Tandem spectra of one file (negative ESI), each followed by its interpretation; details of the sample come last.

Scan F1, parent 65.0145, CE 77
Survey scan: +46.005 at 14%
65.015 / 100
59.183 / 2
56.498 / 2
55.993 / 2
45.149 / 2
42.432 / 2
Ion formula C3HN2-; adduct and structure open. This scan alone may not settle the call. tR 1066 s.

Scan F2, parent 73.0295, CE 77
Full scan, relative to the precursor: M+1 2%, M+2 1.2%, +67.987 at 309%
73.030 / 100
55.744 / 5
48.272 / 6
Best ion formula, uncertain: C3H5O2-. This scan alone may not settle the call. tR 1065 s.

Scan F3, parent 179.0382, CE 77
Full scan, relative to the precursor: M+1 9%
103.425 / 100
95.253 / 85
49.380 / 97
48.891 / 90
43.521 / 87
Best ion formula, uncertain: C6H11O4S-. This scan alone may not settle the call. Much of the strong signal is not assigned to this ion. tR 1066 s.

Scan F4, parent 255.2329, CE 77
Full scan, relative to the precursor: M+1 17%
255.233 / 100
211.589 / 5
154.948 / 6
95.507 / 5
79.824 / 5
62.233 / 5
Ion formula C16H31O2-; adduct and structure open. This scan alone may not settle the call. tR 1062 s.

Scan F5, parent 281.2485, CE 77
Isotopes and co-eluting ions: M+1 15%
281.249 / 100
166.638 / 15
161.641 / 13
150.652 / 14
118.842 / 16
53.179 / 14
Ion formula C18H33O2-; adduct and structure open. This scan alone may not settle the call. tR 1066 s.

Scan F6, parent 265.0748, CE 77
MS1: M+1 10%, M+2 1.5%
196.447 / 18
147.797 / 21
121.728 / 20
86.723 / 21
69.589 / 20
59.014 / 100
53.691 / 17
Ion formula C10H17O6S-; adduct and structure open. This scan alone may not settle the call. tR 1066 s.

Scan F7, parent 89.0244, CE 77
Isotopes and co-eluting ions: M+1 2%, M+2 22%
89.024 / 100 (precursor)
46.421 / 6
43.019 / 42 (C2H3O- (CH2O2 lost))
40.567 / 6
Ion formula C3H5O3-; adduct and structure open. This scan alone may not settle the call. tR 1066 s.

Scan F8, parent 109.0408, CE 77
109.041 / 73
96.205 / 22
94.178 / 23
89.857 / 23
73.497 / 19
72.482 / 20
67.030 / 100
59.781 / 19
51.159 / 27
Ion formula C5H5N2O-; adduct and structure open. This scan alone may not settle the call. tR 1066 s.

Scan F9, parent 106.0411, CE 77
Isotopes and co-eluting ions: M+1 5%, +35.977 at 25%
106.041 / 100 (precursor)
65.015 / 27 (C3HN2- (C2H3N lost))
53.812 / 10
41.015 / 71
C5H4N3-; most likely C5H5N3 as [M-H]-. No structure assigned. tR 1063 s.
Possible structures for C5H5N3 [M-H]- (probability): 5-ethynyl-1H-imidazol-2-amine, C#Cc1cnc(N)[nH]1: 0.10; CC(CC#N)=NC#N (in silico): 0.04; other: 0.86

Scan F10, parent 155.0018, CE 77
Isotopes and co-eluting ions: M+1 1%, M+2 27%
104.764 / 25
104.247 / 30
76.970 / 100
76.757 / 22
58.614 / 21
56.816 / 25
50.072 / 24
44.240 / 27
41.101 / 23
Best ion formula, uncertain: C3H7O5S-. tR 1065 s.

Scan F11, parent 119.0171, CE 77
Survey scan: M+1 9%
119.017 / 100 (precursor)
101.007 / 6 (C4H5OS- (H2O lost))
77.961 / 4
76.970 / 55 (CHO2S- (C3H6 lost))
60.975 / 15 (CHOS- (C3H6O lost))
59.968 / 9
Best ion formula, uncertain: C4H7O2S-. Likely class: Sulfonyls. tR 1067 s.

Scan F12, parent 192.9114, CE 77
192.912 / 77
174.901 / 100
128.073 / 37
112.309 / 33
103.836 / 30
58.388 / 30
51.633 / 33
Likely inorganic or metal-containing ion. This scan alone may not settle the call. tR 1063 s.

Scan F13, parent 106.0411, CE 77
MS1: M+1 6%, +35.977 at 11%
106.041 / 100 (precursor)
78.610 / 9
65.015 / 26 (C3HN2- (C2H3N lost))
63.451 / 9
52.414 / 10
50.538 / 8
41.015 / 67
C5H4N3-; most likely C5H5N3 as [M-H]-. No structure assigned. tR 1067 s.
Possible structures for C5H5N3 [M-H]- (probability): 5-ethynyl-1H-imidazol-2-amine, C#Cc1cnc(N)[nH]1: 0.10; CC(CC#N)=NC#N (in silico): 0.04; other: 0.86

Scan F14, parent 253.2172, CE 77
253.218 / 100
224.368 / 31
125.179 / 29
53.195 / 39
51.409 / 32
Ion formula C16H29O2-; adduct and structure open. This scan alone may not settle the call. Much of the strong signal is not assigned to this ion. The spectrum may be mixed. tR 1064 s.

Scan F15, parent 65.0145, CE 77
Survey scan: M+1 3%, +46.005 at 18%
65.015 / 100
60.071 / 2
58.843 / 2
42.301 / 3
Ion formula C3HN2-; adduct and structure open. This scan alone may not settle the call. tR 1063 s.

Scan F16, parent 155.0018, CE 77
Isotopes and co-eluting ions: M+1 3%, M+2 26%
119.866 / 25
76.970 / 100 (CHO2S- (C2H6O3 lost))
75.647 / 29
58.664 / 22
Ion formula C3H7O5S-; adduct and structure open. This scan alone may not settle the call. tR 1068 s.
Possible structures for C3H8O5S [M-H]- (probability): methyl 2,2-dihydroxyethanesulfonate, COS(=O)(=O)CC(O)O: 0.11; 2-hydroxypropan-2-yl hydrogen sulfate, CC(C)(O)OS(=O)(=O)O: 0.03; other: 0.86

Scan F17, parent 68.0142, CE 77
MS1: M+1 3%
68.014 / 100 (precursor)
50.004 / 57 (C3N- (H2O lost))
42.565 / 6
C3H2NO-; most likely C3H3NO as [M-H]-. No structure assigned. This scan alone may not settle the call. tR 1066 s.

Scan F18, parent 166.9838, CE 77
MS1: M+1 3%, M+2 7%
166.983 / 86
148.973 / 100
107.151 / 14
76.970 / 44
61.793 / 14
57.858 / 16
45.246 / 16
Likely inorganic or metal-containing ion. tR 1067 s.

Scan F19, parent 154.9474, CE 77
154.947 / 100 (precursor)
76.970 / 27 (CHO2S- (CH2O2S lost))
69.159 / 7
59.014 / 9 (C2H3O2- (O2S2 lost))
56.328 / 6
45.878 / 7
Ion formula C2H3O4S2-; adduct and structure open. This scan alone may not settle the call. The spectrum may be mixed. tR 1067 s.

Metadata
Organism or sample type: Escherichia coli
Instrument: Thermo Orbitrap Exploris 240
Material: bacterial cell pellet
Dose: 4x MIC
Time: 2 h
Strain: clinical isolate
Study: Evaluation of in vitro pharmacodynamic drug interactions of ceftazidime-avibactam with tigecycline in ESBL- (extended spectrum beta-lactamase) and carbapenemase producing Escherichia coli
